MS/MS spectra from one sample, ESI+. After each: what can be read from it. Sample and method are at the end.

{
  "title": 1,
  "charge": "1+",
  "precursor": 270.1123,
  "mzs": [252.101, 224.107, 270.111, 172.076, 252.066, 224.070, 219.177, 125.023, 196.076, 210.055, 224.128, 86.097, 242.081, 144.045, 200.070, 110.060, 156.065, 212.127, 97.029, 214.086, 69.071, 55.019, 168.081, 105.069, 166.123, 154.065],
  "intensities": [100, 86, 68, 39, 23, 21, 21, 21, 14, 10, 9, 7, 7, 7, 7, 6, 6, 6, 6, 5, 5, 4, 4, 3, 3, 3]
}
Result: Mass differences fit H2O to 252.101, CH2O2 to 224.107, C2H6O to 224.070. Fragments with one fitting formula: 110.060 C6H8NO+, 97.029 C5H5O2+, 86.097 C5H12N+. No formula scored well. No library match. Retention time: 2.9 min.

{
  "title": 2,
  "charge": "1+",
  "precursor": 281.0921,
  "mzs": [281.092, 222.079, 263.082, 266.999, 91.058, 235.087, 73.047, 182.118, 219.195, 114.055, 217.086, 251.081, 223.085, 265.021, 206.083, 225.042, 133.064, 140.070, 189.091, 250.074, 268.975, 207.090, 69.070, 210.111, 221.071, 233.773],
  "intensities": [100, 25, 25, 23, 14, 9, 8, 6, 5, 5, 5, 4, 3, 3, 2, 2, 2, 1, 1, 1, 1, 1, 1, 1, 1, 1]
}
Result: Reads as metal adduct ion. Retention time: 3.0 min.

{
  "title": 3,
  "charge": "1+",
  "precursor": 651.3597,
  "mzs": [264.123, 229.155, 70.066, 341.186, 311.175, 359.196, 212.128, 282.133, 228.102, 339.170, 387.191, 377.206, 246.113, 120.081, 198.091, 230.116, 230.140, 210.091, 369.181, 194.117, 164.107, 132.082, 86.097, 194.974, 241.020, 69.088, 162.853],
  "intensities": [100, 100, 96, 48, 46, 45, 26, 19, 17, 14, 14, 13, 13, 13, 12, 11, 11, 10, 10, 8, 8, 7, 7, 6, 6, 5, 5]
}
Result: Fragments with one fitting formula: 132.082 C9H10N+, 120.081 C8H10N+, 70.066 C4H8N+. No formula scored well. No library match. Retention time: 2.5 min.

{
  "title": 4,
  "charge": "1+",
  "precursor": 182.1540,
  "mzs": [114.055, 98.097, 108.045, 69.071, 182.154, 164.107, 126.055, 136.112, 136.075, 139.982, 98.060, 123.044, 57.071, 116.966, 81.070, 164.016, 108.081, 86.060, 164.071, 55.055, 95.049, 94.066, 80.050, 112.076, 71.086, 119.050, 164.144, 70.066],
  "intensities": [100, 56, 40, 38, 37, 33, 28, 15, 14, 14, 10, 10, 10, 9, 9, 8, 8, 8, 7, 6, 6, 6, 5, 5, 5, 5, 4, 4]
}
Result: Tentative composition C11H20NO+. Possibly formed in the source. Some main peaks are unassigned, so the spectrum may be mixed. Retention time: 3.0 min.

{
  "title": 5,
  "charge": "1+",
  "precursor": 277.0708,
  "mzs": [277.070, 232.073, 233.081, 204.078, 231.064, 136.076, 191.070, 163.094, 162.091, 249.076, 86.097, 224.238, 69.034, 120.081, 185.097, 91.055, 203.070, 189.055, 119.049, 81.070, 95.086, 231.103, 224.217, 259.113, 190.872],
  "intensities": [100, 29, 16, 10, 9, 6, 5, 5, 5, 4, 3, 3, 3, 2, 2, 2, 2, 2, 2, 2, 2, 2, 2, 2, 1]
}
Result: Mass differences fit CO to 249.076, CO2 to 233.081, C3H2O3 to 191.070. Fragments with one fitting formula: 91.055 C7H7+, 86.097 C5H12N+, 81.070 C6H9+, 69.034 C4H5O+. No formula scored well. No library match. Retention time: 2.7 min.

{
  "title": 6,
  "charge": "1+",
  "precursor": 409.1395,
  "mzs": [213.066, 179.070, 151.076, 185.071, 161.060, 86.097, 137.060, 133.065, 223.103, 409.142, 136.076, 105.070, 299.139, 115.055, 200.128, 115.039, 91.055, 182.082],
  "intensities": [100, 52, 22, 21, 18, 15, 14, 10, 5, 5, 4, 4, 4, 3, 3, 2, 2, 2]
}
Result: Fragments with one fitting formula: 151.076 C9H11O2+, 86.097 C5H12N+. No formula scored well. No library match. Retention time: 2.7 min.

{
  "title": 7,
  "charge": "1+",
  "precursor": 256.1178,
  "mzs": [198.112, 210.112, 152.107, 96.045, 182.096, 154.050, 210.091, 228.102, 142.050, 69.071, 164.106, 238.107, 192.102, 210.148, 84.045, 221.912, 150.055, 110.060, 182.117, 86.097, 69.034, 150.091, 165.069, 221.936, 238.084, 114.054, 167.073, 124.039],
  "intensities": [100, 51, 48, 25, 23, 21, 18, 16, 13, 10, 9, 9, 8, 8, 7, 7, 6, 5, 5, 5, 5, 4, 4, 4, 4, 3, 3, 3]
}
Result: Mass differences fit CH2O2 to 210.112. Fragments with one fitting formula: 152.107 C9H14NO+, 142.050 C6H8NO3+, 110.060 C6H8NO+, 96.045 C5H6NO+, 84.045 C4H6NO+. No formula scored well. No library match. Retention time: 3.0 min.

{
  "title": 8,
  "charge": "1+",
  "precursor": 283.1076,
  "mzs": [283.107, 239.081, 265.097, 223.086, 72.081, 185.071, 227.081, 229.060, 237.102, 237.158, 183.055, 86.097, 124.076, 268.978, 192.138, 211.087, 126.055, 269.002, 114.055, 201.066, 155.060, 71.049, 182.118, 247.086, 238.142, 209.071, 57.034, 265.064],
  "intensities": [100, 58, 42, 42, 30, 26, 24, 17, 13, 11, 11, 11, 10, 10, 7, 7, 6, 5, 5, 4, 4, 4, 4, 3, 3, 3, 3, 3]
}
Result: Likely formula C16H14N2O3 ([M+H]+, ion C16H15N2O3+). Retention time: 2.9 min.
Candidates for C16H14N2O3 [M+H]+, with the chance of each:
- CC(=O)CCC(=O)c1nccc2c1[nH]c1c(O)cccc12 (in silico), p=0.12
- O=CCCCC(=O)c1nccc2c1[nH]c1ccc(O)cc12 (in silico), p=0.04
- CC(=O)CCC(=O)c1nccc2c1[nH]c1ccc(O)cc12 (in silico), p=0.03
- other, p=0.81
Peak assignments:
- 57.034: C3H5O+
- 71.049: C4H7O+
- 114.055: C5H8NO2+
- 124.076: C7H10NO+
- 126.055: C6H8NO2+
- 155.060: C10H7N2+
- 183.055: C11H7N2O+
- 185.071: C11H9N2O+
- 201.066: C11H9N2O2+
- 209.071: C13H9N2O+
- 211.087: C13H11N2O+
- 223.086: C14H11N2O+
- 227.081: C13H11N2O2+
- 239.081: C14H11N2O2+
- 265.097: C16H13N2O2+
- 283.107: C16H15N2O3+ precursor

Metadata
The study covers: Botrytis cinerea, Bacillus subtilis
Instrument: Q Exactive HF
Sample: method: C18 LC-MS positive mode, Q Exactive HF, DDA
Title: Botrytis-Bacillus - Interaction
